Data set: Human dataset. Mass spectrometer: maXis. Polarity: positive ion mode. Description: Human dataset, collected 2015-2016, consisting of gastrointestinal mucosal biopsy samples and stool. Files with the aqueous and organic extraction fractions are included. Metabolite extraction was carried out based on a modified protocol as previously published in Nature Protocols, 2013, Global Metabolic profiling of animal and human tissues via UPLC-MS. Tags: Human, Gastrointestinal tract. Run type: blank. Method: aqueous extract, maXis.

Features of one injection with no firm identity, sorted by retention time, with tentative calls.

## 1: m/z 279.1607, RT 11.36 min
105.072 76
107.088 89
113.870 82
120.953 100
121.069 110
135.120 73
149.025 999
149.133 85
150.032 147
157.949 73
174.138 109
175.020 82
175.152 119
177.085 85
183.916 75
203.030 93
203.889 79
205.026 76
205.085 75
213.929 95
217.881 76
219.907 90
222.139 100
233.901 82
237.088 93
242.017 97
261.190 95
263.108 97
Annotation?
Tentative formulas, best first: C13H27O4S+ 0.09. Fragments with one fitting formula: 149.133 C11H17+.

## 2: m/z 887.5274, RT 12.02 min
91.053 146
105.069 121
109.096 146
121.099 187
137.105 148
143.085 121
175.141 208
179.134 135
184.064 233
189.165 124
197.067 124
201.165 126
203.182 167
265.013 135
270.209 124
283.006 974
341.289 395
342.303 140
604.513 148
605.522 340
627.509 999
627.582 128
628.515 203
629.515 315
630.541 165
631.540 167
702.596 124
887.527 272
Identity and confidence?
Unknown.

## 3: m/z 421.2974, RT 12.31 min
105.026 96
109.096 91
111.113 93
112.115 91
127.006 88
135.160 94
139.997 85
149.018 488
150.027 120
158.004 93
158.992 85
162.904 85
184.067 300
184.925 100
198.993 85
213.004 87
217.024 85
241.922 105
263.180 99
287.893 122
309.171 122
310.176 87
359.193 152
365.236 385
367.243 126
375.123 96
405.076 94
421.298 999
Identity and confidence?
Neutral losses: C4H8 to 365.236.

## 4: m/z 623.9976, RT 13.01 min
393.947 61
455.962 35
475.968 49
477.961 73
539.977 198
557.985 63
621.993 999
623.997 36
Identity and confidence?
Reads as inorganic or metal-containing ion.

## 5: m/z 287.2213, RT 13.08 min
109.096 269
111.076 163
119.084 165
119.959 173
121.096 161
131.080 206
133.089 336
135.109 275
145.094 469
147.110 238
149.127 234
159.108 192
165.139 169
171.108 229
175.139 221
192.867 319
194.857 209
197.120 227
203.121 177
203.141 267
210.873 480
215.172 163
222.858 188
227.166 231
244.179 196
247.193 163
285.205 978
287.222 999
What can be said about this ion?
Fragments with one fitting formula: 165.139 C10H17N2+.

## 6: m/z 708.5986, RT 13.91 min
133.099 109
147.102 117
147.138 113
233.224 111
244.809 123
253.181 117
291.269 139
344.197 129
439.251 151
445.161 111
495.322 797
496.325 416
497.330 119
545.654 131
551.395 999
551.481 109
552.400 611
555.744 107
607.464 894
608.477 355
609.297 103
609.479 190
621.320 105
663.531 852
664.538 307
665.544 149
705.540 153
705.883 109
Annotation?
Fragments with one fitting formula: 147.138 C8H19O2+.
